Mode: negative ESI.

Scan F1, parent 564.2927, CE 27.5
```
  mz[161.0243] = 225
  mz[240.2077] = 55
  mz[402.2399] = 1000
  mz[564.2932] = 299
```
Tentative composition C28H42N3O9-. (p = 0.66).
Peaks: 161.0243 C9H5O3- | 240.2077 C13H26N3O- | 402.2399 C22H32N3O4- | 564.2932 C28H42N3O9- precursor

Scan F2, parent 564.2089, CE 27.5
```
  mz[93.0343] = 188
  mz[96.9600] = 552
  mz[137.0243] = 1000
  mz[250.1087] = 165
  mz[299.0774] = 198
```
Tentative composition C27H34NO12-. (p = 0.52).
Candidates for C27H35NO12 [M-H]-, with the chance of each: COC(=O)C1=COC(O)C2C(C(=O)OCCN(C)C(=O)COCCOCCOC(=O)c3ccccc3O)CCC12 11% | other 89%
Peaks: 93.0343 C6H5O- | 137.0243 C7H5O3- | 250.1087 C13H16NO4- | 299.0774 C13H15O8-

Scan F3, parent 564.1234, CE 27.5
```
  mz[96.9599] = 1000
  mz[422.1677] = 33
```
Likely inorganic or metal-containing ion. (p = 0.80).

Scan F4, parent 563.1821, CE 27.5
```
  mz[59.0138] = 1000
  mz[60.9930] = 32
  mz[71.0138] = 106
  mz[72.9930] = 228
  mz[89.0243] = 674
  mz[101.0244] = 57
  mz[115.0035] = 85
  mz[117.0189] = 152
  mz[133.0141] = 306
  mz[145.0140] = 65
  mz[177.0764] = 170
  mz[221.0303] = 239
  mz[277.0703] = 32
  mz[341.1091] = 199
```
Tentative composition C20H35O18-. (p = 0.62).
Peaks: 59.0138 C2H3O2- | 71.0138 C3H3O2- | 72.9930 C2HO3- | 89.0243 C3H5O3- | 101.0244 C4H5O3- | 115.0035 C4H3O4- | 117.0189 C4H5O4- | 133.0141 C4H5O5- | 145.0140 C5H5O5- | 177.0764 C7H13O5- | 221.0303 C7H9O8- | 341.1091 C12H21O11-

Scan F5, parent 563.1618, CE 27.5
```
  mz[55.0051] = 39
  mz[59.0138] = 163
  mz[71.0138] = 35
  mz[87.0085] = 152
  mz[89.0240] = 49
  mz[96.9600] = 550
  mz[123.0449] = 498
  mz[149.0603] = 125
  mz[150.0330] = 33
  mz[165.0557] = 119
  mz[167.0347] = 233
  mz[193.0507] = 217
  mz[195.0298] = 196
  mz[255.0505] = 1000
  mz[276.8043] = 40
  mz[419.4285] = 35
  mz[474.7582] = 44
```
Tentative composition C23H31O16-. (p = 0.81).
Peaks: 59.0138 C2H3O2- | 87.0085 C3H3O3- | 89.0240 C3H5O3- | 123.0449 C7H7O2- | 149.0603 C9H9O2- | 165.0557 C9H9O3- | 167.0347 C8H7O4- | 193.0507 C10H9O4- | 195.0298 C9H7O5- | 255.0505 C11H11O7-

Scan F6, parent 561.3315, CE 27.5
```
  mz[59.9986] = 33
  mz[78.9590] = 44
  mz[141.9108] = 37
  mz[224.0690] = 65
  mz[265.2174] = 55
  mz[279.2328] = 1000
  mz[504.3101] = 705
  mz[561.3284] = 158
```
Tentative composition C27H50N2O8P-. (p = 0.50).
Candidates for C27H51N2O8P [M-H]-, with the chance of each: CCCCCC=CCC=CCCCCCCCC(=O)OCC(COP(=O)(O)OCCN(C)C)OC(=O)NC (in silico) 13% | other 87%
Peaks: 78.9590 O3P- | 224.0690 C7H15NO5P- | 265.2174 C17H29O2- | 279.2328 C18H31O2- | 504.3101 C25H47NO7P- | 561.3284 C27H50N2O8P- precursor

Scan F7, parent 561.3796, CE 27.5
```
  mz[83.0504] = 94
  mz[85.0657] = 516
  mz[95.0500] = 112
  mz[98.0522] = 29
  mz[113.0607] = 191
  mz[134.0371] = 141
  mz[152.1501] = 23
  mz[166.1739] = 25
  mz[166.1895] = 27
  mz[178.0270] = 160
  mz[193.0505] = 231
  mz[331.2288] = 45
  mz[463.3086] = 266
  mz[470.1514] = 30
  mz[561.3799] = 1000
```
Tentative composition C33H53O7-. (p = 0.81).
Peaks: 83.0504 C5H7O- | 85.0657 C5H9O- | 95.0500 C6H7O- | 113.0607 C6H9O2- | 134.0371 C8H6O2-• | 178.0270 C9H6O4-• | 193.0505 C10H9O4- | 331.2288 C21H31O3- | 463.3086 C27H43O6- | 561.3799 C33H53O7- precursor

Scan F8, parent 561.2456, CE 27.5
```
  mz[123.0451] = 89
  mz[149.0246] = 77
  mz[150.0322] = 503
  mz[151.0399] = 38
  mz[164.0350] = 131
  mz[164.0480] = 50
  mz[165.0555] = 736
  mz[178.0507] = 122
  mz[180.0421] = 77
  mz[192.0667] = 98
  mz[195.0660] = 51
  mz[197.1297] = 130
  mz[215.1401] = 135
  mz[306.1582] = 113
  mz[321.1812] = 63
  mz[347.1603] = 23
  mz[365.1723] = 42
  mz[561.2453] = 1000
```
By mass alone: 151.0399 C8H7O3-, 123.0451 C7H7O2-.

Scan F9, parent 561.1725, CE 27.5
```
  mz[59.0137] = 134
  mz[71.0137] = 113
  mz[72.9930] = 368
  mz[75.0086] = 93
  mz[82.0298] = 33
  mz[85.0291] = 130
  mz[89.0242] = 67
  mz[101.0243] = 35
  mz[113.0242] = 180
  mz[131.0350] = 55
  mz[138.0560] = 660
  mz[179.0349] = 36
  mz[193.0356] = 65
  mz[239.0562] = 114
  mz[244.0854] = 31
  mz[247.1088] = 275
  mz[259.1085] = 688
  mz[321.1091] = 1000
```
Ranked ion formulas (unconfirmed): C26H29N2O12-, score 0.63. The first would be C26H30N2O12 as [M-H]-. If C26H29N2O12-: fragment formulas: 321.1091 C15H17N2O6-, 259.1085 C14H15N2O3-, 247.1088 C13H15N2O3-, 239.0562 C11H11O6-, 193.0356 C6H9O7-, 138.0560 C7H8NO2-, 131.0350 C5H7O4-, 113.0242 C5H5O3-, 89.0242 C3H5O3-, 85.0291 C4H5O2-, 75.0086 C2H3O3-, 72.9930 C2HO3-, 71.0137 C3H3O2-, 59.0137 C2H3O2-.

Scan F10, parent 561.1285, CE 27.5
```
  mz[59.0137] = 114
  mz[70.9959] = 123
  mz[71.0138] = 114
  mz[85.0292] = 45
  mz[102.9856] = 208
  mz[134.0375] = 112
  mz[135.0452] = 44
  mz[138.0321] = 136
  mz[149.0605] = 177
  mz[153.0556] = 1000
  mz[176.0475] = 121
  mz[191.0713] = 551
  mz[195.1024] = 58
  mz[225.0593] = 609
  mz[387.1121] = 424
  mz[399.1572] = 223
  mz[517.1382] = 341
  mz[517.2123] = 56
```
Ion C23H29O14S-, likely [M-H]- of C23H30O14S; structure open. (p = 0.77).
Peaks: 59.0137 C2H3O2- | 70.9959 C3H3S- | 71.0138 C3H3O2- | 85.0292 C4H5O2- | 102.9856 C3H3O2S- | 134.0375 C8H6O2-• | 135.0452 C8H7O2- | 138.0321 C7H6O3-• | 149.0605 C9H9O2- | 153.0556 C8H9O3- | 176.0475 C10H8O3-• | 191.0713 C11H11O3- | 195.1024 C11H15O3- | 225.0593 C11H13O3S- | 387.1121 C17H23O8S- | 517.1382 C22H29O12S-

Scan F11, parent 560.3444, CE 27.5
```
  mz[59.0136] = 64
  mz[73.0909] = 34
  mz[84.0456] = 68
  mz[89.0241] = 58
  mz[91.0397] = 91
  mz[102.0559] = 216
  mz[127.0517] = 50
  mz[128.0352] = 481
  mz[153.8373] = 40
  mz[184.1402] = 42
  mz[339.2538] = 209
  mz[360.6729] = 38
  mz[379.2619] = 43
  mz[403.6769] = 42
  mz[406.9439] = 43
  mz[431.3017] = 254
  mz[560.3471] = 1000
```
Precursor loses C5H7NO3 to 431.3017. By mass alone: 128.0352 C5H6NO3-, 127.0517 C5H7N2O2-, 102.0559 C4H8NO2-, 91.0397 C3H7O3-, 89.0241 C3H5O3-, 84.0456 C4H6NO-, 59.0136 C2H3O2-.

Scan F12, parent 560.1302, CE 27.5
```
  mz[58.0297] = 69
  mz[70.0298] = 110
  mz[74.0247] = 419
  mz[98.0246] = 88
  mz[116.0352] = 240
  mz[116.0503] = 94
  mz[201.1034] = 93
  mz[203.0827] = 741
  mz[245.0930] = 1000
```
By mass alone: 116.0503 C8H6N-, 116.0352 C4H6NO3-, 98.0246 C4H4NO2-, 74.0247 C2H4NO2-, 70.0298 C3H4NO-, 58.0297 C2H4NO-. Commonly read as 74.0247 (glycinate), though other structures fit.

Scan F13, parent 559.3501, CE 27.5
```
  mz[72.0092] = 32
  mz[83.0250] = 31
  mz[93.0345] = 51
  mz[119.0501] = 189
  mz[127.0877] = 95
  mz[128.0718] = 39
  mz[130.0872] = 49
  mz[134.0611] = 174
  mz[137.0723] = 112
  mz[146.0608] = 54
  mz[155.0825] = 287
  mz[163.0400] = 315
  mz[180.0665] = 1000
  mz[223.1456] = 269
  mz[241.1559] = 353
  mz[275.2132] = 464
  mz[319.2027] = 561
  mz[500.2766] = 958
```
Precursor loses C3H9N to 500.2766. By mass alone: 155.0825 C7H11N2O2-, 137.0723 C7H9N2O-, 127.0877 C6H11N2O-, 93.0345 C6H5O-. Ranked ion formulas (unconfirmed): C30H47N4O6-, score 0.26.

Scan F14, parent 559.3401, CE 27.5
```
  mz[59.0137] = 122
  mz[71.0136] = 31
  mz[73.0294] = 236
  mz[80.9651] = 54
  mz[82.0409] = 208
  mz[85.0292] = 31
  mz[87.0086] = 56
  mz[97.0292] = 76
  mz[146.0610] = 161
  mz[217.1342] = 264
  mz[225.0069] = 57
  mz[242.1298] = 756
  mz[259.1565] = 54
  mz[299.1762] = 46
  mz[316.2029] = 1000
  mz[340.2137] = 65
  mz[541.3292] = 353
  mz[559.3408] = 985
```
Precursor loses H2O to 541.3292. By mass alone: 146.0610 C9H8NO-, 97.0292 C5H5O2-, 87.0086 C3H3O3-, 82.0409 C3H4N3-, 73.0294 C3H5O2-, 59.0137 C2H3O2-. Ranked ion formulas (unconfirmed): C32H43N6O3-, score 0.16.

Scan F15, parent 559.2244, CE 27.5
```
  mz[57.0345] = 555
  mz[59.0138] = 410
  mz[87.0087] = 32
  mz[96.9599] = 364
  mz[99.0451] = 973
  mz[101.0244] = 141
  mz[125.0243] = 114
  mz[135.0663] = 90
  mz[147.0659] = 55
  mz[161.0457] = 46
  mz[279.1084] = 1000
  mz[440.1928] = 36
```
The ion at 279.1084 would be the monomer if this is a proton-bound dimer. By mass alone: 125.0243 C6H5O3-, 101.0244 C4H5O3-, 99.0451 C5H7O2-, 59.0138 C2H3O2-, 57.0345 C3H5O-.

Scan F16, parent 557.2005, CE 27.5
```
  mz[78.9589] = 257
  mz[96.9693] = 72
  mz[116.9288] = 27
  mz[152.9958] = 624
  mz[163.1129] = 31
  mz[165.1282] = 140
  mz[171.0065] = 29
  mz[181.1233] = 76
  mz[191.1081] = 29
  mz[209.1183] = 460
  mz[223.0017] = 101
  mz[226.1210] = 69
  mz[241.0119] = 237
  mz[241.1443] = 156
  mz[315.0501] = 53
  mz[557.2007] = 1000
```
Ranked ion formulas (unconfirmed): C22H38O14P-, score 0.90. If C22H38O14P-: fragment formulas: 315.0501 C9H16O10P-, 241.1443 C13H21O4-, 241.0119 C6H10O8P-, 223.0017 C6H8O7P-, 209.1183 C12H17O3-, 191.1081 C12H15O2-, 181.1233 C11H17O2-, 171.0065 C3H8O6P-, 165.1282 C11H17O-, 163.1129 C11H15O-, 152.9958 C3H6O5P-, 96.9693 H2O4P-, 78.9589 O3P-.

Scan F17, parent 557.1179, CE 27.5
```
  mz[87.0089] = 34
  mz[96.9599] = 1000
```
Likely inorganic or metal-containing ion. (p = 0.65).

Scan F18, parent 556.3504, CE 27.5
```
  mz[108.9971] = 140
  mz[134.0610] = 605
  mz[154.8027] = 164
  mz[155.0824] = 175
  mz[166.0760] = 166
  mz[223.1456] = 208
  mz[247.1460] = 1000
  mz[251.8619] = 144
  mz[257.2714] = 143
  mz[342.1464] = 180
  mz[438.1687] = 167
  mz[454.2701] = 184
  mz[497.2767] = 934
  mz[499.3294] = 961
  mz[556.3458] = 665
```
Precursor loses C3H9N to 497.2767. By mass alone: 134.0610 C8H8NO-.

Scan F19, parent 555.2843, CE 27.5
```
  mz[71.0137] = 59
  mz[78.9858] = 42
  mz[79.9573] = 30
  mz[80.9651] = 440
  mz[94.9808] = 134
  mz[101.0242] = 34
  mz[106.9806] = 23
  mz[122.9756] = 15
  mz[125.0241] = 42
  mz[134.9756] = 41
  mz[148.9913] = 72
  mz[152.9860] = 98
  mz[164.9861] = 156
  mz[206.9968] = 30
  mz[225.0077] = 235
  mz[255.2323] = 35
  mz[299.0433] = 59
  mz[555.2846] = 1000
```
A weak lead: SQMG 16:0, C25H48O11S, [M-H]-. (p = 0.62).
Peaks: 71.0137 C3H3O2- | 78.9858 CH3O2S- | 80.9651 HO3S- | 94.9808 CH3O3S- | 101.0242 C4H5O3- | 106.9806 C2H3O3S- | 125.0241 C6H5O3- | 134.9756 C3H3O4S- | 148.9913 C4H5O4S- | 152.9860 C3H5O5S- | 164.9861 C4H5O5S- | 206.9968 C6H7O6S- | 225.0077 C6H9O7S- | 555.2846 C25H47O11S- precursor

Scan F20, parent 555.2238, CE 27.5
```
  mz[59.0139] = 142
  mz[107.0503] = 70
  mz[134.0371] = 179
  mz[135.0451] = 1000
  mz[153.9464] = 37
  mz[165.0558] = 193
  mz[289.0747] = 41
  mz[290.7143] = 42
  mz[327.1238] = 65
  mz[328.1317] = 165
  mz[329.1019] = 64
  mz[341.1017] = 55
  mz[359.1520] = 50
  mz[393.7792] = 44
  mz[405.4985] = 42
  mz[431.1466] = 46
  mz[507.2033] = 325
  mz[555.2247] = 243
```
Tentative composition C30H35O10-. (p = 0.90).
Peaks: 59.0139 C2H3O2- | 107.0503 C7H7O- | 134.0371 C8H6O2-• | 135.0451 C8H7O2- | 165.0558 C9H9O3- | 327.1238 C19H19O5- | 328.1317 C19H20O5-• | 507.2033 C29H31O8- | 555.2247 C30H35O10- precursor

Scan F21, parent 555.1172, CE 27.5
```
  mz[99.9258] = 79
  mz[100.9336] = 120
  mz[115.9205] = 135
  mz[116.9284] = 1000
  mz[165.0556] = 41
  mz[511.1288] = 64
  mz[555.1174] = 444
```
Likely inorganic or metal-containing ion. (p = 0.80).

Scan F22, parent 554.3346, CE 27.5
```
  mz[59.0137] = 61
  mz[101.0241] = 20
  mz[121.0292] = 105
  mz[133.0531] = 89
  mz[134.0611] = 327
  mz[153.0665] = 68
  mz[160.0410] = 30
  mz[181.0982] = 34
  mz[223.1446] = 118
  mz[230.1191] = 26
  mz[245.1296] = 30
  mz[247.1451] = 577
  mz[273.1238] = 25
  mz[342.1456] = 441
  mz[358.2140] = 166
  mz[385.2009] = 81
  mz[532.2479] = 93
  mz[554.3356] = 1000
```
By mass alone: 59.0137 C2H3O2-.

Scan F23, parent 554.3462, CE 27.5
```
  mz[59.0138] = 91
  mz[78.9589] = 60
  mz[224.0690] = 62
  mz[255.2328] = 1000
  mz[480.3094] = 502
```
Likely the lipid LPC 16:0 (C24H50NO7P, [M+CH3COO]-). (p = 0.76).
Peaks: 59.0138 C2H3O2- | 78.9589 O3P- | 224.0690 C7H15NO5P- | 255.2328 C16H31O2- | 480.3094 C23H47NO7P-

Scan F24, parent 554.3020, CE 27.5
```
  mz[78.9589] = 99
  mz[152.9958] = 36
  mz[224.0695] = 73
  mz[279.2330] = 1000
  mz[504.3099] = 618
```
Likely the lipid LPC 18:2 (C26H50NO7P, [M+Cl]-). (p = 0.71).
Peaks: 279.2330 C18H31O2-

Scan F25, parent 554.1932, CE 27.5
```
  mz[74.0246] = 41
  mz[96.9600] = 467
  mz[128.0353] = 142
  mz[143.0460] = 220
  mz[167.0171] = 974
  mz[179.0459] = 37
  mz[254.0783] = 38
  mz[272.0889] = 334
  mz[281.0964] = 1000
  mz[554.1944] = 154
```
Tentative composition C23H32N5O9S-. (p = 0.54).
Peaks: 74.0246 C2H4NO2- | 96.9600 HO4S- | 128.0353 C5H6NO3- | 143.0460 C5H7N2O3- | 167.0171 C8H7O2S- | 272.0889 C10H14N3O6- | 554.1944 C23H32N5O9S- precursor

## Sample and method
Study organism: Selaginella moellendorffii
Acquired on: Q Exactive
Dataset: Reference metabolome of Selaginella moellendorffii, several tissues, redundant spectra removed
